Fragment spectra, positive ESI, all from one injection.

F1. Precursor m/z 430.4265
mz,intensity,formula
395.3872,100,C26H51O2+ loss of H2O + NH3
377.3754,39,
430.4218,20,C26H56NO3+ precursor
413.3645,18,
359.3648,14,
281.2419,13,
171.1381,12,C10H19O2+
100.1144,12,
88.1145,9,
59.0621,6,
185.1525,6,
57.0766,6,
269.2578,6,
237.2239,5,
413.2959,5,
395.3481,5,
385.3112,5,
207.2035,5,
163.1465,5,
205.1950,5,C15H25+
339.3297,5,
311.2932,5,
Interpretation: Ion C26H56NO3+, likely [M+NH4]+ of C26H52O3; structure open. Likely class: Fatty Acyls. This scan alone may not settle the call. tR 3.7 min.
Structure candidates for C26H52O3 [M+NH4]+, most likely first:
- 18-hydroxyhexacosanoic acid, CCCCCCCCC(O)CCCCCCCCCCCCCCCCC(=O)O: 5%
- 17-hydroxyhexacosanoic acid, CCCCCCCCCC(O)CCCCCCCCCCCCCCCC(=O)O: 4%
- 16-hydroxyhexacosanoic acid, CCCCCCCCCCC(O)CCCCCCCCCCCCCCC(=O)O: 4%
- 20-hydroxyhexacosanoic acid, CCCCCCC(O)CCCCCCCCCCCCCCCCCCC(=O)O: 4%
- 9-hydroxyhexacosanoic acid, CCCCCCCCCCCCCCCCCC(O)CCCCCCCC(=O)O: 4%
- none of these: 79%

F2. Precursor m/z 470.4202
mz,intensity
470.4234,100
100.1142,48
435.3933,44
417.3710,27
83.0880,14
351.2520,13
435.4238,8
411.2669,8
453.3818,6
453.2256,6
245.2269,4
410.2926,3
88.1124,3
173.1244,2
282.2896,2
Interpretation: Tentative composition C28H56NO4+. This scan alone may not settle the call. tR 3.6 min.

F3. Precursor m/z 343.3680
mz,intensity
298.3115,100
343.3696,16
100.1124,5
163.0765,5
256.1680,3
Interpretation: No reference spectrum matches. Candidate ion formulas, none certain: C21H47N2O+ 0.52. If right, neutral C21H46N2O, [M+H]+. If C21H47N2O+: fragments: 298.3115 C19H40NO+, 100.1124 C6H14N+. Mass differences fit C2H7N to 298.3115. tR 3.6 min.

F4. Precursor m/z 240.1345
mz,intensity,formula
240.1341,100,C11H18N3O3+ precursor
127.0864,47,C6H11N2O+
85.0406,23,C3H5N2O+
198.0865,9,C8H12N3O3+ loss of C3H6
223.1103,7,
198.1239,7,C9H16N3O2+ loss of C2H2O
181.1328,4,C10H17N2O+ loss of CHNO2
180.9796,4,
156.0343,3,
171.0768,3,C7H11N2O3+ loss of C4H7N
114.0320,3,
155.1197,3,
177.0540,3,
98.9791,2,
84.0892,2,
199.0152,2,
106.0381,2,
164.0758,2,
84.0808,2,C5H10N+
156.0782,2,
195.1302,2,
88.0771,1,
Interpretation: Tentative composition C11H18N3O3+. tR 3.7 min.

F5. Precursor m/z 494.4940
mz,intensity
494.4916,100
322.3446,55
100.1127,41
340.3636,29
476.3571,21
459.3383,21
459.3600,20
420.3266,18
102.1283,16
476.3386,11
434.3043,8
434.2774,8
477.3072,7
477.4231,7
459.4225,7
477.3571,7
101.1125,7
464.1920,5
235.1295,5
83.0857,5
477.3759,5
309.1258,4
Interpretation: Tentative composition C32H64NO2+. This scan alone may not settle the call. tR 3.7 min.

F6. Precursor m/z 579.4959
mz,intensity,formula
579.5008,100,C36H67O5+ precursor
561.4907,48,C36H65O4+ loss of H2O
525.4755,7,
523.2045,7,
543.4879,7,
100.1129,5,
562.4869,5,
403.3538,5,
543.4683,4,
223.0565,3,
544.4876,3,
419.3430,3,
421.3618,2,
521.3524,2,
391.3460,2,
279.2251,2,
449.3581,2,
249.2137,2,
153.1268,2,
226.1787,2,
155.1073,1,
Interpretation: Ion C36H67O5+, likely [M+H]+ of C36H66O5; structure open. This scan alone may not settle the call. tR 3.8 min.

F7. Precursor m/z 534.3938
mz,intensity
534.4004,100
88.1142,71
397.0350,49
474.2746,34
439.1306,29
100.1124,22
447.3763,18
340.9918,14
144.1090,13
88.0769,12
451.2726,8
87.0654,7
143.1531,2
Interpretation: Tentative composition C26H57NNaO8+. Another ion of the same compound would help confirm this. tR 3.7 min.

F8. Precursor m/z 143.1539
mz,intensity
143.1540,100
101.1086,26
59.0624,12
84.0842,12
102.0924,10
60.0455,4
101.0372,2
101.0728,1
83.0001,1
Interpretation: Tentative composition C8H19N2+. Another ion of the same compound would help confirm this. tR 3.7 min.

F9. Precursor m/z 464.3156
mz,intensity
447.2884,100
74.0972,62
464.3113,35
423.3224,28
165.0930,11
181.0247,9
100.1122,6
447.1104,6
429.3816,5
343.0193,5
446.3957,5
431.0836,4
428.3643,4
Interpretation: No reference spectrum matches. No confident formula. Mass differences fit NH3 to 447.2884. Fragments with one fitting formula: 100.1122 C6H14N+, 74.0972 C4H12N+. tR 3.7 min.

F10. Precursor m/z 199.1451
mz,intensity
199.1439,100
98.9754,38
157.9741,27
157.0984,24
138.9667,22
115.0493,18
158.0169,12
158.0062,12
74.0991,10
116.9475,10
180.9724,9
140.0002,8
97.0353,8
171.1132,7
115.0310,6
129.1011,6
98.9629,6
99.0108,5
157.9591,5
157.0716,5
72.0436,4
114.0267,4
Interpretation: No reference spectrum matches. No confident formula. Mass differences fit C2H4 to 171.1132, C3H6 to 157.0984. Fragments with one fitting formula: 72.0436 C3H6NO+. tR 3.7 min.

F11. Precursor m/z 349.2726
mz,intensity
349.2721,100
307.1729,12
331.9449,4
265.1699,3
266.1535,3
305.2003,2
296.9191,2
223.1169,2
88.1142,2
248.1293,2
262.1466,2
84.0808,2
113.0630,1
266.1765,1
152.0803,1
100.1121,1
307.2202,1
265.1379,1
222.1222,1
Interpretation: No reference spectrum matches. No confident formula. Fragments with one fitting formula: 100.1121 C6H14N+, 84.0808 C5H10N+. tR 3.7 min.

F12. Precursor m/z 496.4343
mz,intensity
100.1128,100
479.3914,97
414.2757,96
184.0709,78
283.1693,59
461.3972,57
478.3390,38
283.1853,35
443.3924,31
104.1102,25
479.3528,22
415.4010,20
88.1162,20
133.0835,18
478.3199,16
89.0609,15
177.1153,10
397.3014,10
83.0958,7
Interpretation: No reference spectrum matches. No confident formula. Mass differences fit H2O + NH3 to 461.3972. Fragments with one fitting formula: 100.1128 C6H14N+. tR 3.6 min.

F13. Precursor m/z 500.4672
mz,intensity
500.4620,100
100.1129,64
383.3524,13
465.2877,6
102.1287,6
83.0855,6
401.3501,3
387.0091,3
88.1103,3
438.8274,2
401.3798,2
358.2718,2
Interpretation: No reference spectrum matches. Candidate ion formulas, none certain: C30H62NO4+ 0.89. If C30H62NO4+: assigned ions: 383.3524 C24H47O3+, 102.1287 C6H16N+, 100.1129 C6H14N+, 83.0855 C6H11+. tR 3.6 min.

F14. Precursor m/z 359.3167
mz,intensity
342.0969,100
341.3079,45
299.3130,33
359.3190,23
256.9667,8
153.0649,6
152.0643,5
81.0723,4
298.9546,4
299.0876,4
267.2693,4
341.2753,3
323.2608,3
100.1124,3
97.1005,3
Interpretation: The ion is C21H43O4+. This scan alone may not settle the call. tR 3.6 min.

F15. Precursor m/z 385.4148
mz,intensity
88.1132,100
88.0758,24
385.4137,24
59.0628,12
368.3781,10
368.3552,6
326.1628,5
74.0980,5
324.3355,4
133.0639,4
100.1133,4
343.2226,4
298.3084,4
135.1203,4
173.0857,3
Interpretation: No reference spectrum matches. Candidate ion formulas, none certain: C24H53N2O+ 0.14. Fragments with one fitting formula: 88.1132 C5H14N+, 88.0758 C4H10NO+. tR 3.6 min.

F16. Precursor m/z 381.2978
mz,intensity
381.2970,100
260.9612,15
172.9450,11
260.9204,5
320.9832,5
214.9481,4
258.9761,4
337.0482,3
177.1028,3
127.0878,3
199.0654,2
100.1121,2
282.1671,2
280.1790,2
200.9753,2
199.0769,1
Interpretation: The ion is C21H42NaO4+. Another ion of the same compound would help confirm this. tR 3.7 min.

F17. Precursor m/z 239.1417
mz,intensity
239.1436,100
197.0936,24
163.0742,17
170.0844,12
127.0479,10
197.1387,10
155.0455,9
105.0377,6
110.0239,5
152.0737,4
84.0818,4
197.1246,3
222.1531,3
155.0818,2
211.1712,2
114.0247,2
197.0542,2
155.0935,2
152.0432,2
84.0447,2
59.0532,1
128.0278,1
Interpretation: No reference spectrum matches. No confident formula. Fragments with one fitting formula: 84.0818 C5H10N+. tR 3.8 min.

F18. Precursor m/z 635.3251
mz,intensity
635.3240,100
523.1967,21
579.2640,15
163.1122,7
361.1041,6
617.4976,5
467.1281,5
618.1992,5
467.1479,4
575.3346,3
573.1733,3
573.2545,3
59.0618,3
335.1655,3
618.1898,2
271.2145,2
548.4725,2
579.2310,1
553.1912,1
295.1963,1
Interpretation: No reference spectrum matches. No confident formula. Mass differences fit C4H8 to 579.2640. Fragments with one fitting formula: 163.1122 C11H15O+. tR 3.7 min.

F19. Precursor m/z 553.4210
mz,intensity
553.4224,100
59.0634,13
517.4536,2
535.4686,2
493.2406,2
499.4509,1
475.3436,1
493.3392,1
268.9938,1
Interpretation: Tentative composition C31H57N2O6+. Another ion of the same compound would help confirm this. tR 3.8 min.

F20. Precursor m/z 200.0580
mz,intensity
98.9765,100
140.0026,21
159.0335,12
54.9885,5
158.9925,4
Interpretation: Reads as calcium adduct ion (CaC7H14NO3+). tR 3.8 min.

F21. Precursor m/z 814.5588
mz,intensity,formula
814.5552,100,C44H81NO10P+ precursor
796.5480,19,C44H79NO9P+ loss of H2O
184.0721,13,C9H12O4+•
778.5308,1,
Interpretation: Tentative composition C44H81NO10P+. Likely class: Glycerophospholipids. tR 3.7 min.

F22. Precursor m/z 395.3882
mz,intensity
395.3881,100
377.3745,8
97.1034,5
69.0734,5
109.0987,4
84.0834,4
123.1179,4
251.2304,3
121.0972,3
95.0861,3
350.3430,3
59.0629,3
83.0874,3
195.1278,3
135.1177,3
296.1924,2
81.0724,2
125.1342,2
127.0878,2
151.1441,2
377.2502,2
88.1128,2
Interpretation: Tentative composition C26H51O2+. tR 3.7 min.

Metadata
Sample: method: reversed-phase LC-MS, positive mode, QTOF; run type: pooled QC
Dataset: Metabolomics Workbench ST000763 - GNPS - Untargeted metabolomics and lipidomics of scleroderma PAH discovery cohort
